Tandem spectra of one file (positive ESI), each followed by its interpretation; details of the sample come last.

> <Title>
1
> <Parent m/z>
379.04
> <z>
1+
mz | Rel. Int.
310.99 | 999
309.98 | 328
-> Likely inorganic or metal-containing ion. A better scan would help confirm this. Retention 16.8 min. CE 35.

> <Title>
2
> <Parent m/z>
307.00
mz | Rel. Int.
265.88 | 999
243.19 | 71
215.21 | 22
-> Likely inorganic or metal-containing ion. A better scan would help confirm this. Retention 16.8 min. CE 35.

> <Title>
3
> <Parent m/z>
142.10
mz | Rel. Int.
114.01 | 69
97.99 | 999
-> Tentative composition C6H12N3O+. A better scan would help confirm this. Retention 16.9 min. CE 35.

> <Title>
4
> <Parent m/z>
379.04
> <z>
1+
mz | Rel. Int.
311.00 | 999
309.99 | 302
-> Likely inorganic or metal-containing ion. A better scan would help confirm this. Retention 16.9 min. CE 35.

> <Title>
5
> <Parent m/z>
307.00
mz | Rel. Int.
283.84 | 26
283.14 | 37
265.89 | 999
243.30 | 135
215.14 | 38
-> Likely inorganic or metal-containing ion. A better scan would help confirm this. Retention 16.9 min. CE 35.

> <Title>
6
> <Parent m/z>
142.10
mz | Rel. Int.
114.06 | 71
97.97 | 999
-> Tentative composition C6H12N3O+. A better scan would help confirm this. Retention 16.9 min. CE 35.

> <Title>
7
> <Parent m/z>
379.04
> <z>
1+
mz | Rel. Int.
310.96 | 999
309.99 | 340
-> Likely inorganic or metal-containing ion. A better scan would help confirm this. Retention 16.9 min. CE 35.

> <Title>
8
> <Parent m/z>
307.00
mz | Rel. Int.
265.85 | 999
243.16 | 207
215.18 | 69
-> Likely inorganic or metal-containing ion. A better scan would help confirm this. Retention 16.9 min. CE 35.

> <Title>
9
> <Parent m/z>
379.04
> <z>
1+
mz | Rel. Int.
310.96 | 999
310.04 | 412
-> Likely inorganic or metal-containing ion. A better scan would help confirm this. Retention 16.9 min. CE 35.

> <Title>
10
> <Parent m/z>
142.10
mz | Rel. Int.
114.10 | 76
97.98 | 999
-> Tentative composition C6H12N3O+. A better scan would help confirm this. Retention 17.0 min. CE 35.

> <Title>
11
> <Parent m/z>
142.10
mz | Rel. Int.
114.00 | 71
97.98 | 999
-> Tentative composition C6H12N3O+. A better scan would help confirm this. Retention 17.0 min. CE 35.

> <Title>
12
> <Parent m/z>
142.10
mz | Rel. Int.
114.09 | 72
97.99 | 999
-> Tentative composition C6H12N3O+. A better scan would help confirm this. Retention 17.0 min. CE 35.

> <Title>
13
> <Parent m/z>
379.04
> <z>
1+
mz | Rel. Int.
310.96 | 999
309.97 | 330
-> Likely inorganic or metal-containing ion. A better scan would help confirm this. Retention 17.0 min. CE 35.

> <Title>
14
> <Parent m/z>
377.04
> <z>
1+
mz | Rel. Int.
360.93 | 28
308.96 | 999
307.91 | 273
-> Likely inorganic or metal-containing ion. Retention 17.0 min. CE 35.

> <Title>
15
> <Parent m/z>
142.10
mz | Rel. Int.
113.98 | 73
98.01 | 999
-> Tentative composition C6H12N3O+. A better scan would help confirm this. Retention 17.0 min. CE 35.

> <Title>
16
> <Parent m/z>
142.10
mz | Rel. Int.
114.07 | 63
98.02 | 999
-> Tentative composition C6H12N3O+. A better scan would help confirm this. Retention 17.1 min. CE 35.

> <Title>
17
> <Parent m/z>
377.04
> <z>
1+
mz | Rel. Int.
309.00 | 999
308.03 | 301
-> Likely inorganic or metal-containing ion. A better scan would help confirm this. Retention 17.1 min. CE 35.

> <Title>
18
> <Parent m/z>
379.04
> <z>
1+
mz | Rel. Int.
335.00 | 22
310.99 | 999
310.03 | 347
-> Likely inorganic or metal-containing ion. A better scan would help confirm this. Retention 17.1 min. CE 35.

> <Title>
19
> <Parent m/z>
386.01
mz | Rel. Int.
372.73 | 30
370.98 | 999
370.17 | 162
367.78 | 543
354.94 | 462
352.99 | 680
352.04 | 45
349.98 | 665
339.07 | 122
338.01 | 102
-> Likely inorganic or metal-containing ion. Retention 17.1 min. CE 35.

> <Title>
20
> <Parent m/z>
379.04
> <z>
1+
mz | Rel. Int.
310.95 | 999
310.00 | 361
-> Likely inorganic or metal-containing ion. A better scan would help confirm this. Retention 17.1 min. CE 35.

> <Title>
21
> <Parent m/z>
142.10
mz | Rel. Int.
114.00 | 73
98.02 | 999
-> Tentative composition C6H12N3O+. A better scan would help confirm this. Retention 17.4 min. CE 35.

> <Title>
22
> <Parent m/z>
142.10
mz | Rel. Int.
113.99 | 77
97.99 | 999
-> Tentative composition C6H12N3O+. A better scan would help confirm this. Retention 17.7 min. CE 35.

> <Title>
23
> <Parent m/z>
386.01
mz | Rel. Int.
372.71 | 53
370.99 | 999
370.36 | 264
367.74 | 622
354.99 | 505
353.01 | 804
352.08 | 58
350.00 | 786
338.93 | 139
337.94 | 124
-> Likely inorganic or metal-containing ion. A better scan would help confirm this. Retention 17.7 min. CE 35.

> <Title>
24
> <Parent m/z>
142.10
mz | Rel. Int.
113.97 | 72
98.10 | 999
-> Tentative composition C6H12N3O+. Retention 17.7 min. CE 35.

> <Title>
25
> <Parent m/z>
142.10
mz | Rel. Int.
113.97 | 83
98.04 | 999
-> Tentative composition C6H12N3O+. A better scan would help confirm this. Retention 17.7 min. CE 35.

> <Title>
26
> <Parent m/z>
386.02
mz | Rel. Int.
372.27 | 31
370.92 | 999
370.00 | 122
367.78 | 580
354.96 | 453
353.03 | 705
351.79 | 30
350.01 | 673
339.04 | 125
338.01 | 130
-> Likely inorganic or metal-containing ion. A better scan would help confirm this. Retention 17.7 min. CE 35.

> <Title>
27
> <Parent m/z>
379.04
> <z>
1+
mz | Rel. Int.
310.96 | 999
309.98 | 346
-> Likely inorganic or metal-containing ion. Retention 17.8 min. CE 35.

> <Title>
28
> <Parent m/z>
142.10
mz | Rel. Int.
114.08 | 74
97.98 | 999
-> Tentative composition C6H12N3O+. A better scan would help confirm this. Retention 17.8 min. CE 35.

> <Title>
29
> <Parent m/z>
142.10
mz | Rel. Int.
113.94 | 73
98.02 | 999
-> Tentative composition C6H12N3O+. A better scan would help confirm this. Retention 17.8 min. CE 35.

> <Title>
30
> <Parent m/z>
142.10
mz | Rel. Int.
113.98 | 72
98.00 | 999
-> Tentative composition C6H12N3O+. A better scan would help confirm this. Retention 17.9 min. CE 35.

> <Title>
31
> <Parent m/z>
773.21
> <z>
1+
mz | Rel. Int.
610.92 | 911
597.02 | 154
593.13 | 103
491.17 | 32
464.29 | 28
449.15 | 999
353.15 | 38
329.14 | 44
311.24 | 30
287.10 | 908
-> Tentative composition C33H41O21+. Retention 18.2 min. CE 35.

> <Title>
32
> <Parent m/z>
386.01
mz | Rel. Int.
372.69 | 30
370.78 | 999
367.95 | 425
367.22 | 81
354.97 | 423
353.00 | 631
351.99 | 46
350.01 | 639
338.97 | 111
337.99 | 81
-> Likely inorganic or metal-containing ion. Retention 18.6 min. CE 35.

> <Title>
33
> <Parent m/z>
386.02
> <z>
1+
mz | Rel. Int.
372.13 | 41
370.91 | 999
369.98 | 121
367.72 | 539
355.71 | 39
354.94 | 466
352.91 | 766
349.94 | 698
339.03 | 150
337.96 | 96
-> Likely inorganic or metal-containing ion. Retention 18.6 min. CE 35.

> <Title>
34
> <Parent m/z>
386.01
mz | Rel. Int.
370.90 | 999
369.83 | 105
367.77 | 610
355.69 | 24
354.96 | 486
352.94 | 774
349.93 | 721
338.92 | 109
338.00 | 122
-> Likely inorganic or metal-containing ion. Retention 19.0 min. CE 35.

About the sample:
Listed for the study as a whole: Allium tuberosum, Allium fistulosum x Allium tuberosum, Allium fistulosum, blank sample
Instrument: LTQ-FT (Thermo Fisher Scientific)
Sample: cultivar: Nissatonegi; tissue: leaf; organism: Allium fistulosum
Title: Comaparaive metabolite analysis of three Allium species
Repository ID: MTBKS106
